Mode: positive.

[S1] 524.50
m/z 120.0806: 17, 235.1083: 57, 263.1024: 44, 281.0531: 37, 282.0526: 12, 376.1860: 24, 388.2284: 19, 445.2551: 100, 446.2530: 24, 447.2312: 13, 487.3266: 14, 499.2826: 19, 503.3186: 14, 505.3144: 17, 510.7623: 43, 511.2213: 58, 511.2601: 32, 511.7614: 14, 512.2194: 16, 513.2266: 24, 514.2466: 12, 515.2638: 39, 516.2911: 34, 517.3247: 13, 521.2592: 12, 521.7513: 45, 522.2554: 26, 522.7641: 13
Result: Likely siloxane background ion. This scan alone may not settle the call. Estimated probability 0.93. Retention 474 s.

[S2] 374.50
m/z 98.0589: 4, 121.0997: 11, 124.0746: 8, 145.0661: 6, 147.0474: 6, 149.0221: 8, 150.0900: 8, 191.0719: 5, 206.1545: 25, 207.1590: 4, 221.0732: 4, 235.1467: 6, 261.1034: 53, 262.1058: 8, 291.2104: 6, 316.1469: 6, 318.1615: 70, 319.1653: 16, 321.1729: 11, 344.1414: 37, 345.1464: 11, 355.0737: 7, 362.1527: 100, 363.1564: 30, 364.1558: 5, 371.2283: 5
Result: Likely siloxane background ion. This scan alone may not settle the call. Estimated probability 0.93. Retention 475 s.

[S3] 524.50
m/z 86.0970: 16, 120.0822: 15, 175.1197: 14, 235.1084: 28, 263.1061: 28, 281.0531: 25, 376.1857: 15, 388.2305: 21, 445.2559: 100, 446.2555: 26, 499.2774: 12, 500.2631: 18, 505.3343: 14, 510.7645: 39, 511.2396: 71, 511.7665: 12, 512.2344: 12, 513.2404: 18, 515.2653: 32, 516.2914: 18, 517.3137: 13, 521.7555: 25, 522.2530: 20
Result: Likely siloxane background ion. This scan alone may not settle the call. Estimated probability 0.93. Retention 475 s.

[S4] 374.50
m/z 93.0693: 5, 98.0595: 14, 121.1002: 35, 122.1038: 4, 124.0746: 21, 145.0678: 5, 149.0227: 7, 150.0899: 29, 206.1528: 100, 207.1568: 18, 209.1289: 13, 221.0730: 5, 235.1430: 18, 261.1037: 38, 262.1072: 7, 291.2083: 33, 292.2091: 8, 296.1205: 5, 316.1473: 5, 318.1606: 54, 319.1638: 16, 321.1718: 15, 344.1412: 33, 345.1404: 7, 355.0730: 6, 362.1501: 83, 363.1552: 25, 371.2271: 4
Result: Likely siloxane background ion. This scan alone may not settle the call. Estimated probability 0.93. Retention 476 s.

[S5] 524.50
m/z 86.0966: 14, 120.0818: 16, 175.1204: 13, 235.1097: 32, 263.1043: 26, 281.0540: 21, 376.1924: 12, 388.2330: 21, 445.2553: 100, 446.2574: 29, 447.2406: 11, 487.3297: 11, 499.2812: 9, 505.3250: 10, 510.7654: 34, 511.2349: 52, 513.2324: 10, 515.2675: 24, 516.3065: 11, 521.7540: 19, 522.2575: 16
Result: Likely siloxane background ion. This scan alone may not settle the call. Estimated probability 0.93. Retention 476 s.

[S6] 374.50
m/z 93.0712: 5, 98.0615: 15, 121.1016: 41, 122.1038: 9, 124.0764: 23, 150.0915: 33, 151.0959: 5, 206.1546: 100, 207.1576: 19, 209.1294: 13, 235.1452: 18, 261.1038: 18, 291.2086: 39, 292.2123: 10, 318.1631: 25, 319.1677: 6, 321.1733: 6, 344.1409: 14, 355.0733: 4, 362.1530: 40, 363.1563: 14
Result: Likely siloxane background ion. This scan alone may not settle the call. Estimated probability 0.93. Retention 476 s.

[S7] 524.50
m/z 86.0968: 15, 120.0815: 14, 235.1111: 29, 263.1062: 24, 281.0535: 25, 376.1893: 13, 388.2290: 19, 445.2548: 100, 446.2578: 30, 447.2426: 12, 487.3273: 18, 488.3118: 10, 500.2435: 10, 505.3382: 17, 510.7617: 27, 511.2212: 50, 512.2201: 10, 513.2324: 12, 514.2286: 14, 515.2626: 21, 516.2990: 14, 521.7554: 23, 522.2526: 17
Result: Likely siloxane background ion. This scan alone may not settle the call. Estimated probability 0.93. Retention 476 s.

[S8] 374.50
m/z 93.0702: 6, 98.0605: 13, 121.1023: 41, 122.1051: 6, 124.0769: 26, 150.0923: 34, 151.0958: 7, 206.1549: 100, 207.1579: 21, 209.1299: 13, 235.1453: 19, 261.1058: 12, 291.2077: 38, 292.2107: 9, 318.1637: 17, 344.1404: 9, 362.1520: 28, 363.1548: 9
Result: Likely siloxane background ion. This scan alone may not settle the call. Estimated probability 0.93. Retention 477 s.

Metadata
Sample origin: Homo sapiens
Mass spectrometer: TripleTOF 5600+
Sample: clinical group: NASH without carcinoma; material: serum; method: SWATH positive mode
Study: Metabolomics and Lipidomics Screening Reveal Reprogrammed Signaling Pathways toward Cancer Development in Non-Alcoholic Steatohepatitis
